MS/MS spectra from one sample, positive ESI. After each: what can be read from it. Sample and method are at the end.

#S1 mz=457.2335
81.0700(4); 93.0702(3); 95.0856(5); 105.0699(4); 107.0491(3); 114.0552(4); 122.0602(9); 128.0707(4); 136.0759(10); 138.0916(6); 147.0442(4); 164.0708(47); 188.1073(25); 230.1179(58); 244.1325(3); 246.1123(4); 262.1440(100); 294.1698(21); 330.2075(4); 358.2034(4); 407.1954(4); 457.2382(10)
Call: C25H33N2O6+; most likely C25H32N2O6 as [M+H]+. No structure assigned. Retention time: 512 s.
Assigned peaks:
95.0856: C7H11+
114.0552: C5H8NO2+
122.0602: C7H8NO+
136.0759: C8H10NO+
138.0916: C8H12NO+
164.0708: C9H10NO2+
188.1073: C12H14NO+
230.1179: C14H16NO2+
246.1123: C14H16NO3+
262.1440: C15H20NO3+
294.1698: C16H24NO4+
330.2075: C20H28NO3+
457.2382: precursor

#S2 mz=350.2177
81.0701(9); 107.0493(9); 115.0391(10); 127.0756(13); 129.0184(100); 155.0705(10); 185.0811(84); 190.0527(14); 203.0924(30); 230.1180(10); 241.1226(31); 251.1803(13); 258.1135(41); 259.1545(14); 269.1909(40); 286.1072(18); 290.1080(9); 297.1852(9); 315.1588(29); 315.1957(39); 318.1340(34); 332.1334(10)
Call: Precursor loses C3H9NO2 to 259.1545. Fragments with one fitting formula: 129.0184 C5H5O4+, 127.0756 C7H11O2+, 115.0391 C5H7O3+, 107.0493 C7H7O+, 81.0701 C6H9+. Retention time: 512 s.

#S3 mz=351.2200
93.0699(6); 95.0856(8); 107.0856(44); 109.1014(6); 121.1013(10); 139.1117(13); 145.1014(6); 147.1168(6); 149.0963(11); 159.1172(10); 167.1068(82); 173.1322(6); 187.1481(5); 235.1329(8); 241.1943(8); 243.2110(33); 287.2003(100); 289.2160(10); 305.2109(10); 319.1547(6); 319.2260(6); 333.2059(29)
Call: Formula candidates: C19H32N2O2P+ 0.14. Fragments with one fitting formula: 173.1322 C13H17+, 159.1172 C12H15+, 149.0963 C10H13O+, 147.1168 C11H15+, 145.1014 C11H13+, 139.1117 C9H15O+, 121.1013 C9H13+, 109.1014 C8H13+, 107.0856 C8H11+, 95.0856 C7H11+, 93.0699 C7H9+. Retention time: 526 s.

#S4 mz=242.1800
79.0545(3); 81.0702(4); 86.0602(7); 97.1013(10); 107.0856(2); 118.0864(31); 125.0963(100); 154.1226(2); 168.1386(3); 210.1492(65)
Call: Not annotated. Retention time: 540 s.

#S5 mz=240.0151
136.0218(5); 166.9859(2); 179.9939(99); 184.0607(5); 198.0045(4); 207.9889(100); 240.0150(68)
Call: Likely methyl 2-(1,3-benzothiazol-2-ylsulfanyl)acetate, COC(=O)CSc1nc2ccccc2s1 (C10H9NO2S2, [M+H]+). Class: Benzothiazoles. Retention time: 547 s.
Assigned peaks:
136.0218: C7H6NS+ (*c1nc2ccccc2s1)
179.9939: C8H6NS2+ (*CSc1nc2ccccc2s1)
198.0045: C8H8NOS2+ (loss of C2H2O)
207.9889: C9H6NOS2+ (loss of CH4O)
240.0150: precursor
Chance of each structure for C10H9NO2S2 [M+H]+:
methyl 2-(1,3-benzothiazol-2-ylsulfanyl)acetate, COC(=O)CSc1nc2ccccc2s1: 0.80
none of these: 0.20

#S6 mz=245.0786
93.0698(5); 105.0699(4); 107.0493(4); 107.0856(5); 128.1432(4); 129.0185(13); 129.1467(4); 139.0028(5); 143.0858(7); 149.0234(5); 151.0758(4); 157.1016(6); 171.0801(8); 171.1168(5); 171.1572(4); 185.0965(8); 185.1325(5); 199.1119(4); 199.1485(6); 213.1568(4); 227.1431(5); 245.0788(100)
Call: Ion formula probably C12H14NaO4+. Retention time: 535 s.
Assigned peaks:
93.0698: C7H9+
105.0699: C8H9+
107.0493: C7H7O+
107.0856: C8H11+
129.0185: C5H5O4+
143.0858: C11H11+
149.0234: C8H5O3+ (loss of C4H9NaO)
151.0758: C9H11O2+ (loss of C3H3NaO2)
171.0801: C12H11O+ (loss of H3NaO3)
245.0788: precursor

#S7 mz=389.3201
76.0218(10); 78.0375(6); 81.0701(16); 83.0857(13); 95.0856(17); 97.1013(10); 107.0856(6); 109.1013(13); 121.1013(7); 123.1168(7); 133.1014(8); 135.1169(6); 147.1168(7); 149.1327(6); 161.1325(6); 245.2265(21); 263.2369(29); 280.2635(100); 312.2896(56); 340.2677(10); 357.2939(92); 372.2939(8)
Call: Formula candidates: C21H45N2O2S+ 0.32. Precursor loses CH4O to 357.2939. Fragments with one fitting formula: 161.1325 C12H17+, 149.1327 C11H17+, 147.1168 C11H15+, 135.1169 C10H15+, 133.1014 C10H13+, 123.1168 C9H15+, 121.1013 C9H13+, 109.1013 C8H13+, 107.0856 C8H11+, 97.1013 C7H13+, 95.0856 C7H11+, 83.0857 C6H11+, 81.0701 C6H9+. Retention time: 522 s.

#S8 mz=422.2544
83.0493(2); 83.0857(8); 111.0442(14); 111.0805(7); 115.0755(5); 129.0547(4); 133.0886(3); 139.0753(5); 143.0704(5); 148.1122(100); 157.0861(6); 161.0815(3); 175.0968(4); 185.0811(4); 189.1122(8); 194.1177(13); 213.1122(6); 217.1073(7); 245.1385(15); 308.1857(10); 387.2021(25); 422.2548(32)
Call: Formula candidates: C23H36NO6+ 0.85. Under C23H36NO6+: main product ions: 308.1857 C17H26NO4+, 245.1385 C12H21O5+, 217.1073 C10H17O5+, 213.1122 C11H17O4+, 194.1177 C11H16NO2+, 189.1122 C9H17O4+, 185.0811 C9H13O4+, 157.0861 C8H13O3+, 143.0704 C7H11O3+, 139.0753 C8H11O2+, 129.0547 C6H9O3+, 115.0755 C6H11O2+, 111.0805 C7H11O+, 111.0442 C6H7O2+, 83.0857 C6H11+. Retention time: 518 s.

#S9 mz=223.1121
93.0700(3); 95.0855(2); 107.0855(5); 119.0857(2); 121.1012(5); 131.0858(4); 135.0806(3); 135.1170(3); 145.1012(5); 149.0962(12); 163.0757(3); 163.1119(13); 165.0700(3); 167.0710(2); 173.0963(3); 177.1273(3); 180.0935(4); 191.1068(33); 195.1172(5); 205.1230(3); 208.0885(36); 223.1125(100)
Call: The ion is C16H15O+. Retention time: 529 s.

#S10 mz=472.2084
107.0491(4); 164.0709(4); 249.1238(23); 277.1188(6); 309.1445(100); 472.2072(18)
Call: Ion formula probably C24H30N3O7+. Retention time: 550 s.
Assigned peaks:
107.0491: C7H7O+
249.1238: C13H17N2O3+
277.1188: C14H17N2O4+
309.1445: C15H21N2O5+
472.2072: precursor

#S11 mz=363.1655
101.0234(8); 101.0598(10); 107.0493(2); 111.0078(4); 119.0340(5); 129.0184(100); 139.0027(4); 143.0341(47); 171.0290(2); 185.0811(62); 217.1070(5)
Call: Ion formula probably C16H27O9+. Class: Carboxylic acids and derivatives. Retention time: 516 s.
Assigned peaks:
101.0234: C4H5O3+
101.0598: C5H9O2+
119.0340: C4H7O4+
129.0184: C5H5O4+
143.0341: C6H7O4+
185.0811: C9H13O4+
217.1070: C10H17O5+

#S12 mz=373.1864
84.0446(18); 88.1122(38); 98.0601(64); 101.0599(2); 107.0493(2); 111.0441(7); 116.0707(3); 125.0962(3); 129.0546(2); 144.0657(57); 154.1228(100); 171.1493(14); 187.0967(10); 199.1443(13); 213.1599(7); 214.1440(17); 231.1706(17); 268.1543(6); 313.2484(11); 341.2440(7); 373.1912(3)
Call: The ion is C18H29O8+. A better scan would help confirm this. Much of the strong signal is not assigned to this ion. Retention time: 543 s.

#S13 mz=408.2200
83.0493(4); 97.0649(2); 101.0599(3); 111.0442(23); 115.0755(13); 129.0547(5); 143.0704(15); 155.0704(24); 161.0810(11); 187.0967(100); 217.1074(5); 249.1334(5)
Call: Formula candidates: C22H34NO4S+ 0.46. Fragments with one fitting formula: 161.0810 C7H13O4+, 155.0704 C8H11O3+, 143.0704 C7H11O3+, 129.0547 C6H9O3+, 115.0755 C6H11O2+, 111.0442 C6H7O2+. Retention time: 508 s.

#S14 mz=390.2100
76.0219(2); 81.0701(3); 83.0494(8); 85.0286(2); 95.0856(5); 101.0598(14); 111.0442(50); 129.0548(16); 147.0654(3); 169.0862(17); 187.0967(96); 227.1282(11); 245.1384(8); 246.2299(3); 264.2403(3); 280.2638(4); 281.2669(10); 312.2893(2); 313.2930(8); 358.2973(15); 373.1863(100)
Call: Fragments with one fitting formula: 129.0548 C6H9O3+, 111.0442 C6H7O2+, 101.0598 C5H9O2+, 83.0494 C5H7O+. Retention time: 541 s.

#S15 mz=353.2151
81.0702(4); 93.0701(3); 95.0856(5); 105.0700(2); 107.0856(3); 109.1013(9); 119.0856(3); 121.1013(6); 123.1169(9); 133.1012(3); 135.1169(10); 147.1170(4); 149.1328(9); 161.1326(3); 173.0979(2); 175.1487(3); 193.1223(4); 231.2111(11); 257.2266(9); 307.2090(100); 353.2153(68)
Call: C20H33O3S+; most likely C20H32O3S as [M+H]+. No structure assigned. Retention time: 537 s.
Assigned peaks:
95.0856: C7H11+
109.1013: C8H13+
121.1013: C9H13+
123.1169: C9H15+
135.1169: C10H15+
149.1328: C11H17+
231.2111: C17H27+
257.2266: C19H29+ (loss of CH4O3S)
307.2090: C19H31OS+ (loss of CH2O2)
353.2153: precursor

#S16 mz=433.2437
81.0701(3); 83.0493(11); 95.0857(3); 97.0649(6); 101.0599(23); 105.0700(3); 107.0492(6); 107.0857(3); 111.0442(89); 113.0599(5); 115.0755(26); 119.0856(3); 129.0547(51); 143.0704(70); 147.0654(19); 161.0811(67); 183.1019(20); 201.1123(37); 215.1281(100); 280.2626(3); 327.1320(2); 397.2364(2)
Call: C21H37O9+; most likely C21H36O9 as [M+H]+. No structure assigned. Retention time: 526 s.
Assigned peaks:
83.0493: C5H7O+
97.0649: C6H9O+
101.0599: C5H9O2+
107.0492: C7H7O+
111.0442: C6H7O2+
113.0599: C6H9O2+
115.0755: C6H11O2+
129.0547: C6H9O3+
143.0704: C7H11O3+
147.0654: C6H11O4+
161.0811: C7H13O4+
183.1019: C10H15O3+
201.1123: C10H17O4+
215.1281: C11H19O4+

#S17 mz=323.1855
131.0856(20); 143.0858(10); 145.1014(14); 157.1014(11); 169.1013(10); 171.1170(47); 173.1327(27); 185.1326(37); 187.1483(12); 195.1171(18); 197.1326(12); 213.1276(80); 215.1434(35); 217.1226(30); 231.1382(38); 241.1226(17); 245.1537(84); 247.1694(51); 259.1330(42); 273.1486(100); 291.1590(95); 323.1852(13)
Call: C18H27O5+; most likely C18H26O5 as [M+H]+. No structure assigned. Retention time: 553 s.
Assigned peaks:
131.0856: C10H11+
143.0858: C11H11+
145.1014: C11H13+
157.1014: C12H13+
169.1013: C13H13+
171.1170: C13H15+
173.1327: C13H17+
185.1326: C14H17+
187.1483: C14H19+
195.1171: C15H15+
197.1326: C15H17+
213.1276: C15H17O+
215.1434: C15H19O+
217.1226: C14H17O2+
231.1382: C15H19O2+ (loss of C3H8O3)
241.1226: C16H17O2+ (loss of C2H10O3)
245.1537: C16H21O2+ (loss of C2H6O3)
247.1694: C16H23O2+ (loss of C2H4O3)
259.1330: C16H19O3+ (loss of C2H8O2)
273.1486: C17H21O3+ (loss of CH6O2)
291.1590: C17H23O4+ (loss of CH4O)
323.1852: precursor

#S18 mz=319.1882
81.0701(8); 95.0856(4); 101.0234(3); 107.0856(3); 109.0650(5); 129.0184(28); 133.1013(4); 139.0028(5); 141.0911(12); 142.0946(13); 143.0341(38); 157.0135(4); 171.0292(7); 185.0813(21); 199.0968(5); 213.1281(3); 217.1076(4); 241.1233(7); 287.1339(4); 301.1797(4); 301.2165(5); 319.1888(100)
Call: Ion formula probably C17H28NaO4+. Retention time: 550 s.
Assigned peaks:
81.0701: C6H9+
95.0856: C7H11+
101.0234: C4H5O3+
107.0856: C8H11+
109.0650: C7H9O+
129.0184: C5H5O4+
133.1013: C10H13+
141.0911: C8H13O2+
143.0341: C6H7O4+
185.0813: C9H13O4+
199.0968: C10H15O4+
213.1281: C15H17O+
319.1888: precursor

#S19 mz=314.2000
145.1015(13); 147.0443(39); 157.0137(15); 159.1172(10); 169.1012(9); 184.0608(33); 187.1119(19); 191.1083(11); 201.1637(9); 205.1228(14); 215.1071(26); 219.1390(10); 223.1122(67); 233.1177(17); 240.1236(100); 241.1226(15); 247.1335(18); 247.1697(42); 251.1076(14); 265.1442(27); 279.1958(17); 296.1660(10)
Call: Unknown. Retention time: 549 s.

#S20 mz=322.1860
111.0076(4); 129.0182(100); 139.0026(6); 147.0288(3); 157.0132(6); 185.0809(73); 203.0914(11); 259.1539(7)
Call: Tentatively 1,3-Dibutyl citrate, CCCCOC(=O)CC(O)(CC(=O)OCCCC)C(=O)O or a related isomer (C14H24O7, [M+NH4]+). Class: Carboxylic acids and derivatives. Retention time: 513 s.
Assigned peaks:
111.0076: C5H3O3+
129.0182: C5H5O4+
157.0132: C6H5O5+
203.0914: C9H15O5+
259.1539: C13H23O5+ (loss of CH5NO2)
Chance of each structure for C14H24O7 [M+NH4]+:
1,3-Dibutyl citrate, CCCCOC(=O)CC(O)(CC(=O)OCCCC)C(=O)O: 0.28
5-butoxy-3-butoxycarbonyl-3-hydroxy-5-oxopentanoic acid, CCCCOC(=O)CC(O)(CC(=O)O)C(=O)OCCCC: 0.09
none of these: 0.63

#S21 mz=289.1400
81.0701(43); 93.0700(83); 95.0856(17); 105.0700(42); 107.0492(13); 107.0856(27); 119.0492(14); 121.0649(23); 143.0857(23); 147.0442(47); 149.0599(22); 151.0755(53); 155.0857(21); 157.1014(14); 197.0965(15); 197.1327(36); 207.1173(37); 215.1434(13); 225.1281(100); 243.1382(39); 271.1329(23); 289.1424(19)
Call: Fragments with one fitting formula: 121.0649 C8H9O+, 107.0856 C8H11+, 107.0492 C7H7O+, 105.0700 C8H9+, 95.0856 C7H11+, 93.0700 C7H9+, 81.0701 C6H9+. Retention time: 518 s.

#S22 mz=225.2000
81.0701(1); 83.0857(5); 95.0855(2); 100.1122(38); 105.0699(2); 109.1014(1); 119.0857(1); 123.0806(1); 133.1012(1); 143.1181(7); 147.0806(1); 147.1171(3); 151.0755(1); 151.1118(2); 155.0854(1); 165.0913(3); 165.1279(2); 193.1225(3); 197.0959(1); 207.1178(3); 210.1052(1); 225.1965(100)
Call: Unknown. Retention time: 531 s.

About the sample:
Source given for the study: environmental samples
Mass spectrometer: Q Exactive
Study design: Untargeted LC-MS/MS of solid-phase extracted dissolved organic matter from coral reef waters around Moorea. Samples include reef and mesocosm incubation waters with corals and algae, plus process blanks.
Setting: coral reef, Moorea
Extract: solid-phase extraction (PPL)
Material: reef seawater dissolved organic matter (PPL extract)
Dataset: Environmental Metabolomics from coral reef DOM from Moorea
